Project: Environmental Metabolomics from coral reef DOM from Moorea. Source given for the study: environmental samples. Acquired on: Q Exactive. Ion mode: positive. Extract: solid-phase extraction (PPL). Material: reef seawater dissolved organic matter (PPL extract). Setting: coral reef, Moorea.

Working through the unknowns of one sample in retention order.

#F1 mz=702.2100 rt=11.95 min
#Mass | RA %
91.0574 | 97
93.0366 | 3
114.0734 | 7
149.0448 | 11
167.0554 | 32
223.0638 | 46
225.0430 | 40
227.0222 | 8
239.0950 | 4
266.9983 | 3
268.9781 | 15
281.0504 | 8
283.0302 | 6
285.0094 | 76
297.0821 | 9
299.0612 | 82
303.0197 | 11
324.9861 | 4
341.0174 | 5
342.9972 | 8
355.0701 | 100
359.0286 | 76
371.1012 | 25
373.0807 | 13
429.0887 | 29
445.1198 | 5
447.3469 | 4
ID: Reads as siloxane background ion.

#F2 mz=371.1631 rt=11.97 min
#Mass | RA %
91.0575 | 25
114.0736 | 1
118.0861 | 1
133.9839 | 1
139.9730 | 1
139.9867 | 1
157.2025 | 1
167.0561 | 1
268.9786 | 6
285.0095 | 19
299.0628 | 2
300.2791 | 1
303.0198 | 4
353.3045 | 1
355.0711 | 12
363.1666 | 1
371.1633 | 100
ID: Reads as siloxane background ion.

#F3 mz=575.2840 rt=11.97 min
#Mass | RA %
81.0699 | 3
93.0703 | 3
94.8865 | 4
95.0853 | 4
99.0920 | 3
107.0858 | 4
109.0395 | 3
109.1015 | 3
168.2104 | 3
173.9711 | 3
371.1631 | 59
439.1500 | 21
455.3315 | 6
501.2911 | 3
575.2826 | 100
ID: Small ions: 109.1015 C8H13+, 109.0395 C5H5N2O+, 107.0858 C8H11+, 99.0920 C5H11N2+, 95.0853 C7H11+, 93.0703 C7H9+, 81.0699 C6H9+.

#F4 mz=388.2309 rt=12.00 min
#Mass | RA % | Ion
306.1520 | 71 | C15H18F2N5+ (C6H10 lost)
388.2300 | 100 | precursor
ID: Tentative composition C21H28F2N5+.
Candidates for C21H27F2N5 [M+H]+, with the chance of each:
  0.37 FC(F)c1cc(-c2ccnc(NC3CCCCC3)c2)nc(N2CCNCC2)c1
  0.63 none of these

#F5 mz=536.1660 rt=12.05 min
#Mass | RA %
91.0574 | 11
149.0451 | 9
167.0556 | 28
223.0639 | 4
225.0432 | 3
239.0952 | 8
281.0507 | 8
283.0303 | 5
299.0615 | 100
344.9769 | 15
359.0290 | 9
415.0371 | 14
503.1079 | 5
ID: Reads as siloxane background ion.

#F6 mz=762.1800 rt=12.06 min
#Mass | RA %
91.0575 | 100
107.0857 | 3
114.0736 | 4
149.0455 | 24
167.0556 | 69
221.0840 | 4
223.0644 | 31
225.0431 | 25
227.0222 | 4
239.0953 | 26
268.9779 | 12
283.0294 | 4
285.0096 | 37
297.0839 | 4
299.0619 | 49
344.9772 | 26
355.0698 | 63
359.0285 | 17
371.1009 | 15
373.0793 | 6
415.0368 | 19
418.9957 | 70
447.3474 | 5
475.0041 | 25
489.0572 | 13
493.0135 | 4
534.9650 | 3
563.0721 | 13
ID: Reads as siloxane background ion.

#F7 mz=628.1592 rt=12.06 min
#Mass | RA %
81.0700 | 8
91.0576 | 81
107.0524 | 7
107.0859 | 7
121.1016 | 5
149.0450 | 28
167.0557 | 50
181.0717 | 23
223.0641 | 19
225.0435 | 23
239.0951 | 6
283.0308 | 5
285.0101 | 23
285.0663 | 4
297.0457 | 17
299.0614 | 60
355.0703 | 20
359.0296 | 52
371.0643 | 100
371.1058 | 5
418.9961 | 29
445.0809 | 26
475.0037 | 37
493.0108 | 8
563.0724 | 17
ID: Reads as siloxane background ion.

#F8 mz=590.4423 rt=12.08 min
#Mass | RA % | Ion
79.0545 | 43 | C6H7+
81.0701 | 49 | C6H9+
91.0543 | 73 | C7H7+
93.0699 | 60 | C7H9+
95.0856 | 38 | C7H11+
105.0699 | 72 | C8H9+
107.0856 | 35 | C8H11+
117.0700 | 100 | C9H9+
119.0857 | 66 | C9H11+
121.1012 | 39 | C9H13+
129.0698 | 36 | C10H9+
131.0856 | 100 | C10H11+
133.1012 | 80 | C10H13+
135.1169 | 26 | C10H15+
143.0856 | 32 | C11H11+
145.1013 | 77 | C11H13+
147.0653 | 38 | C6H11O4+
147.1170 | 35 | C11H15+
157.1014 | 33 | C12H13+
159.1170 | 82 | C12H15+
161.0963 | 30 | C11H13O+
171.1169 | 32 | C13H15+
173.1326 | 48 | C13H17+
185.1326 | 29 | C14H17+
195.1172 | 25 | C15H15+
199.1483 | 28 | C15H19+
265.1949 | 26 | C20H25+
315.2318 | 31 | C21H31O2+
ID: Tentative composition C35H60NO6+.

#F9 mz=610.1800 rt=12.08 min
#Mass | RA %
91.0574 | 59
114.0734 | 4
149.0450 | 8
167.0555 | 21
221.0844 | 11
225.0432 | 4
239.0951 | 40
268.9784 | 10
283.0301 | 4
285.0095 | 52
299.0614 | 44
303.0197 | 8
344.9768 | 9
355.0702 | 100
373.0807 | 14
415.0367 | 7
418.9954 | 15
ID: Reads as siloxane background ion.

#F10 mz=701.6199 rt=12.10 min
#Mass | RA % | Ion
105.0699 | 38 | C8H9+
117.0700 | 25 | C9H9+
122.0966 | 5 | C8H12N+
131.0855 | 24 | C10H11+
143.0856 | 5 | C11H11+
145.1014 | 10 | C11H13+
285.0081 | 4 | 
355.2996 | 13 | C25H39O+
367.2990 | 6 | C26H39O+
384.3264 | 100 | C26H42NO+
401.3531 | 81 | C26H45N2O+
665.5987 | 63 | C44H77N2O2+ (2 H2O lost)
ID: Tentatively CCCCCCC(O)CCCCCCCCCCC(=O)NCc1cccc(CNC(=O)CCCCCCCCCCC(O)CCCCCC)c1 or a related isomer (C44H80N2O4, [M+H]+). Class: Fatty Acyls.
Candidates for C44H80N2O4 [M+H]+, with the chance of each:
  0.53 CCCCCCC(O)CCCCCCCCCCC(=O)NCc1cccc(CNC(=O)CCCCCCCCCCC(O)CCCCCC)c1
  0.47 none of these

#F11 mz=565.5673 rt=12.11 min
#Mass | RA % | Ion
281.2951 | 29 | C18H37N2+
282.2791 | 97 | C18H36NO+
299.3055 | 20 | C18H39N2O+
309.3261 | 30 | C20H41N2+
310.3102 | 100 | C20H40NO+
327.3368 | 19 | C20H43N2O+
565.5665 | 12 | precursor
ID: Likely N-[2-(hexadecanoylamino)ethyl]octadecanamide, CCCCCCCCCCCCCCCCCC(=O)NCCNC(=O)CCCCCCCCCCCCCCC or a close isomer (C36H72N2O2, [M+H]+). Class: Fatty Acyls.
Candidates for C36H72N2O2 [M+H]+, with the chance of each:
  0.73 N-[2-(hexadecanoylamino)ethyl]octadecanamide, CCCCCCCCCCCCCCCCCC(=O)NCCNC(=O)CCCCCCCCCCCCCCC
  0.27 none of these

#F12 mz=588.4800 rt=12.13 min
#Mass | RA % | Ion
81.0700 | 28 | C6H9+
83.0494 | 6 | C5H7O+
83.0858 | 20 | C6H11+
85.1017 | 4 | C6H13+
93.0701 | 8 | C7H9+
95.0853 | 25 | C7H11+
97.1013 | 21 | C7H13+
101.0599 | 49 | C5H9O2+
105.0702 | 7 | C8H9+
107.0858 | 8 | C8H11+
109.1015 | 24 | C8H13+
111.0443 | 61 | C6H7O2+
119.0855 | 14 | C9H11+
121.1012 | 14 | C9H13+
123.1172 | 7 | C9H15+
129.0548 | 81 | C6H9O3+
133.1014 | 14 | C10H13+
135.1176 | 7 | C10H15+
137.0972 | 5 | C9H13O+
147.0653 | 81 | C6H11O4+
161.1332 | 6 | C12H17+
163.1484 | 9 | C12H19+
193.1596 | 4 | C13H21O+
245.2261 | 35 | C18H29+
259.1913 | 7 | C14H27O4+
263.2381 | 24 | C18H31O+
447.3477 | 7 | 
553.4470 | 100 | C33H61O6+ (H2O + NH3 lost)
ID: Tentative composition C33H66NO7+.

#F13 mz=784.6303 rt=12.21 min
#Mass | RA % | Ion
79.0544 | 5 | C6H7+
81.0700 | 5 | C6H9+
95.0855 | 5 | C7H11+
96.0808 | 6 | C6H10N+
97.1012 | 3 | 
105.0700 | 5 | C8H9+
108.0809 | 6 | C7H10N+
119.0856 | 5 | C9H11+
133.1012 | 7 | C10H13+
135.1169 | 4 | C10H15+
147.1170 | 4 | C11H15+
259.2421 | 19 | C19H31+
276.2684 | 100 | C19H34N+
294.2779 | 5 | 
328.3212 | 13 | C20H42NO2+
424.3776 | 9 | C26H50NO3+
586.5557 | 19 | C39H72NO2+ (C6H14O7 lost)
588.5723 | 6 | C39H74NO2+ (C6H12O7 lost)
604.5676 | 9 | C39H74NO3+ (C6H12O6 lost)
766.6166 | 3 | 
ID: Probably HexCer 39:2;O3, C45H85NO9, as [M+H]+.

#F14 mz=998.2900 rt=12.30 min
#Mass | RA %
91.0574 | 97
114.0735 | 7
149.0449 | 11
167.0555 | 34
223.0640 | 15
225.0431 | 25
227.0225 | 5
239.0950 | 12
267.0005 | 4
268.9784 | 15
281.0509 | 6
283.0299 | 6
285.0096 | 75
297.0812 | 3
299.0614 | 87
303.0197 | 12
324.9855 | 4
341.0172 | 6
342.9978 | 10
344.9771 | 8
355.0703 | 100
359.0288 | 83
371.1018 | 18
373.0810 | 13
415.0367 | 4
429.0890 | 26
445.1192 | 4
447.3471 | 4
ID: Reads as siloxane background ion.

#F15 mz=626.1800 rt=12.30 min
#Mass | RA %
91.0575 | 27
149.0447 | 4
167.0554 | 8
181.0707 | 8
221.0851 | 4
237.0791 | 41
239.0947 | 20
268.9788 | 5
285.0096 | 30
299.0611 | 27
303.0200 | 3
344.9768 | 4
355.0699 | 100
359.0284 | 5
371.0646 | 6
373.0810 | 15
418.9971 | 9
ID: Reads as siloxane background ion.

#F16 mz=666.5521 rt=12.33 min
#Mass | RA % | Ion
145.1224 | 100 | C8H17O2+
226.9515 | 4 | 
447.3475 | 12 | 
ID: Tentative composition C36H76NO9+.
Candidates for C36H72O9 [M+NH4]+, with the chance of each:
  0.49 CCCCCCCCCCCCCCCCCC(=O)OCCOCCOCCOCCOCCOCCOCCOCCCC
  0.51 none of these

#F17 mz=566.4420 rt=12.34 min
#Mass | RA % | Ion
81.0702 | 35 | C6H9+
90.9768 | 21 | 
91.0544 | 25 | C7H7+
93.0700 | 46 | C7H9+
95.0856 | 29 | C7H11+
101.0599 | 31 | C5H9O2+
105.0701 | 36 | C8H9+
107.0859 | 35 | C8H11+
111.0442 | 31 | C6H7O2+
119.0858 | 34 | C9H11+
121.1015 | 30 | C9H13+
129.0547 | 42 | C6H9O3+
133.1014 | 34 | C10H13+
145.1013 | 23 | C11H13+
147.0655 | 41 | C6H11O4+
147.1168 | 40 | C11H15+
149.1322 | 21 | C11H17+
161.0960 | 25 | C11H13O+
161.1327 | 34 | C12H17+
175.1485 | 44 | C13H19+
217.1951 | 30 | C16H25+
226.9517 | 49 | 
241.1967 | 35 | 
259.2064 | 46 | C18H27O+
282.2758 | 21 | 
283.2818 | 21 | 
291.2316 | 100 | C19H31O2+
311.3146 | 27 | 
ID: Tentative composition C33H60NO6+.

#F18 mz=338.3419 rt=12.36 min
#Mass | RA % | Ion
81.0701 | 39 | C6H9+
83.0857 | 63 | C6H11+
85.1013 | 16 | C6H13+
86.0601 | 9 | C4H8NO+
93.0700 | 15 | C7H9+
95.0856 | 42 | C7H11+
97.0649 | 16 | C6H9O+
97.1012 | 65 | C7H13+
100.0757 | 20 | C5H10NO+
107.0856 | 18 | C8H11+
109.1012 | 28 | C8H13+
111.0805 | 20 | C7H11O+
111.1169 | 28 | C8H15+
114.0914 | 22 | C6H12NO+
121.1012 | 28 | C9H13+
123.1169 | 14 | C9H15+
125.0962 | 13 | C8H13O+
125.1325 | 10 | C9H17+
128.1070 | 13 | C7H14NO+
135.1169 | 34 | C10H15+
139.1118 | 10 | C9H15O+ (C13H29N lost)
142.1227 | 8 | C8H16NO+ (C14H28 lost)
149.1326 | 24 | C11H17+ (C11H27NO lost)
163.1482 | 14 | C12H19+ (C10H25NO lost)
177.1639 | 8 | C13H21+ (C9H23NO lost)
303.3043 | 37 | C22H39+ (H2O + NH3 lost)
321.3151 | 44 | C22H41O+ (NH3 lost)
338.3406 | 100 | precursor
ID: C22H44NO+; most likely C22H43NO as [M+H]+. No structure assigned. Class: Fatty Acyls.

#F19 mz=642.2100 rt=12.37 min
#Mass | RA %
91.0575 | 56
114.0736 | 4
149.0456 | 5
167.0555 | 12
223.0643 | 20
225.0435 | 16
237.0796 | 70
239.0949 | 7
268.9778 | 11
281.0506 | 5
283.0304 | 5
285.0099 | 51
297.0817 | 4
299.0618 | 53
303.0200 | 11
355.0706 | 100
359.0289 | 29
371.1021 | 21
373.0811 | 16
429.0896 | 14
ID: Reads as siloxane background ion.
